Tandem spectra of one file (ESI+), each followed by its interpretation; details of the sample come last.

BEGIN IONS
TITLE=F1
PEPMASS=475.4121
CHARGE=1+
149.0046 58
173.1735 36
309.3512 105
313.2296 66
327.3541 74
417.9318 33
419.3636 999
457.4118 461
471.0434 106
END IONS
Ion formula C31H55O3+; adduct and structure open. A better scan would help confirm this. tR 62.0 min.

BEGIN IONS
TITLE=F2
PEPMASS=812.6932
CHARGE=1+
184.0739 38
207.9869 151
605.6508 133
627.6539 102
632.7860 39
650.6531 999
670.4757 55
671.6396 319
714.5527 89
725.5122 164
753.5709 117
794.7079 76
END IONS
Probably HexCer 42:1;O2, C48H93NO8, as [M+H]+. A better scan would help confirm this. Confidence 0.88. tR 62.0 min.

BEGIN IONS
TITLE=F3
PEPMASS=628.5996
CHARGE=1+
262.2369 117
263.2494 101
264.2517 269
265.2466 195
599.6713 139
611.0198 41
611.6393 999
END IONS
Ion formula C42H78NO2+; adduct and structure open. A better scan would help confirm this. Some main peaks are unassigned, so the spectrum may be mixed. tR 62.1 min.

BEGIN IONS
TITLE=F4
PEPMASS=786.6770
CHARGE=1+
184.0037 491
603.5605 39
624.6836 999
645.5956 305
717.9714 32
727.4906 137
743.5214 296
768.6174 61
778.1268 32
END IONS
Tentative composition C46H92NO8+. A better scan would help confirm this. tR 62.1 min.

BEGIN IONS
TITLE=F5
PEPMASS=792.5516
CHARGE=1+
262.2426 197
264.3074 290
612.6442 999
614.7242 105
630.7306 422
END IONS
Ion formula C45H79NO8P+; adduct and structure open. A better scan would help confirm this. Some main peaks are unassigned, so the spectrum may be mixed. tR 62.2 min.

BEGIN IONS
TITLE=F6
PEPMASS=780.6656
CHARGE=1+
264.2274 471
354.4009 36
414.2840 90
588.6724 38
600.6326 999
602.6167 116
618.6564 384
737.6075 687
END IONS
Ion formula C47H90NO7+; adduct and structure open. A better scan would help confirm this. tR 62.3 min.

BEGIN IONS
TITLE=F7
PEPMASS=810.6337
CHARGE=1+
184.0905 78
264.3229 68
265.2978 98
266.2849 50 C18H36N+
390.4038 54
421.3966 83
422.3523 42
618.7915 45
627.5540 58
628.8142 148
630.5919 999 C38H81NO3P+
632.6968 96
647.8132 35
648.6942 638
669.6266 289 C42H86O3P+
712.7754 40
723.6118 31
751.5938 303
767.5352 32
792.7128 79
END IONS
Tentative composition C47H89NO7P+. Class: Glycerophospholipids. Confidence 0.76. tR 62.3 min.

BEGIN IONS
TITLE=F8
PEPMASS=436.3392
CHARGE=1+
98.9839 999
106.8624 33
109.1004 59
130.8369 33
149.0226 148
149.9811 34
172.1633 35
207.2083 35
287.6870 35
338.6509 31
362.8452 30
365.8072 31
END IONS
Tentative composition C26H46NO4+. A better scan would help confirm this. Some main peaks are unassigned, so the spectrum may be mixed. tR 62.3 min.

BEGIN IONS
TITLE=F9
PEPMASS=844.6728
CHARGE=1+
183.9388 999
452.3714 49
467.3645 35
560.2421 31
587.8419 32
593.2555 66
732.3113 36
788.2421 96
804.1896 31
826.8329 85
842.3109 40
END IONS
Tentative composition C48H95NO8P+. A better scan would help confirm this. tR 62.4 min.

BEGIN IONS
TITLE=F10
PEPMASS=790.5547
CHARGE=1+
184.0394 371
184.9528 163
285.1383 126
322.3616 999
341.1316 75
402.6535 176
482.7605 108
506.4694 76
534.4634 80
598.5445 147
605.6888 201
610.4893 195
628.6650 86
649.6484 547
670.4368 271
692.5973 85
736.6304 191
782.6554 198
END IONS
Tentative composition C42H81NO10P+. tR 62.4 min.

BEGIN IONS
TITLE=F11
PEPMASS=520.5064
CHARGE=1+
95.0853 32
97.1010 38
135.1166 31
149.1322 30
247.2413 94 C18H31+
256.2628 999 C16H34NO+
264.2680 31
265.2518 101 C18H33O+
282.2785 288 C18H36NO+
END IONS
[M+H]+ of C34H65NO2; a weak lead is N-hexadecanoyloctadec-9-enamide, CCCCCCCCC=CCCCCCCCC(=O)NC(=O)CCCCCCCCCCCCCCC or something close to it. Class: Fatty Acyls. Confidence 0.61. tR 62.5 min.
Structure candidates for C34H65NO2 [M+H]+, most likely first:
- N-hexadecanoyloctadec-9-enamide, CCCCCCCCC=CCCCCCCCC(=O)NC(=O)CCCCCCCCCCCCCCC (61%)
- something else (39%)

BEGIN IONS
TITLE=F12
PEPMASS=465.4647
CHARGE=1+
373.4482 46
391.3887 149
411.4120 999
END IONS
Tentative composition C31H61O2+. Another ion of the same compound would help confirm this. Some main peaks are unassigned, so the spectrum may be mixed. tR 62.6 min.

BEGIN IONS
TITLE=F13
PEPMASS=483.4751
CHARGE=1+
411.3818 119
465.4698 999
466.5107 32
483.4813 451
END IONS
Tentative composition C31H63O3+. tR 62.6 min.

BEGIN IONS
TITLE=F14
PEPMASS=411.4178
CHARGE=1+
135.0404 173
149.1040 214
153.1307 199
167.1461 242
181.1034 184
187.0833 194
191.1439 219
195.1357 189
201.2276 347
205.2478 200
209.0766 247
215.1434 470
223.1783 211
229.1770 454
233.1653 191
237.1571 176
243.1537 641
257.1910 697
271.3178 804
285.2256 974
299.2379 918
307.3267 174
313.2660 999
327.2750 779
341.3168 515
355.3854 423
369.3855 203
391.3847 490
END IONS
Tentative composition C27H55O2+. A better scan would help confirm this. Some main peaks are unassigned, so the spectrum may be mixed. tR 62.6 min.

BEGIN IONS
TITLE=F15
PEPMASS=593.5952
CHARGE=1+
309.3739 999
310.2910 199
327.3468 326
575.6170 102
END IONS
Tentative composition C38H77N2O2+. A better scan would help confirm this. Some main peaks are unassigned, so the spectrum may be mixed. tR 62.7 min.

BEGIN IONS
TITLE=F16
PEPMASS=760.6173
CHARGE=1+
97.1010 32
184.0728 999 C5H15NO4P+
340.2919 40
367.3198 66 C23H43O3+
368.3231 122
369.3306 100
370.3388 129
371.3418 79
619.6005 71 C41H79O3+
END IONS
Tentative composition C43H87NO7P+. Class: Glycerophospholipids. Confidence 0.90. tR 62.7 min.

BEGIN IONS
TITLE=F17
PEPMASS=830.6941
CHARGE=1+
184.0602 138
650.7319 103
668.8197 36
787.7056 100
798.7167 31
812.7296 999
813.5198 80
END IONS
Tentative composition C48H97NO7P+. A better scan would help confirm this. Some main peaks are unassigned, so the spectrum may be mixed. tR 62.7 min.

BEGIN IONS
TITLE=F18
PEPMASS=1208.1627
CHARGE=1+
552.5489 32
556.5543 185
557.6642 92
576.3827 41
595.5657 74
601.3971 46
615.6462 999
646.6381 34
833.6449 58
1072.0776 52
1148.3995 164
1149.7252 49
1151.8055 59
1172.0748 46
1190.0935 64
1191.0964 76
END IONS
Tentative composition C76H152N4NaO4+. Another ion of the same compound would help confirm this. Some main peaks are unassigned, so the spectrum may be mixed. tR 62.9 min.

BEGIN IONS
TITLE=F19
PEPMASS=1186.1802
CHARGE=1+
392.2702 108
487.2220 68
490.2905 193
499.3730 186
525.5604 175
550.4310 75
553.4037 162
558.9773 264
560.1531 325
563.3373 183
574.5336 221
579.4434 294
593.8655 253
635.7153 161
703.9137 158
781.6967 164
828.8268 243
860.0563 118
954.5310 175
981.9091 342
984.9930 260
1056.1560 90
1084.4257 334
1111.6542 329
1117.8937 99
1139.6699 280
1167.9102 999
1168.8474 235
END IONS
Ion formula C76H153N4O4+; adduct and structure open. Another ion of the same compound would help confirm this. Some main peaks are unassigned, so the spectrum may be mixed. tR 62.9 min.

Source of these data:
Organism: Mus musculus
Acquired on: LTQ Orbitrap Velos
Method: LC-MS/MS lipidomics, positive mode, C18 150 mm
Treatment: West Nile virus E218A mutant
Material: brain cortex
Time: 1 days
Strain: C57BL/6J
Extract: MPLEx chloroform/methanol, lipid phase
Dataset: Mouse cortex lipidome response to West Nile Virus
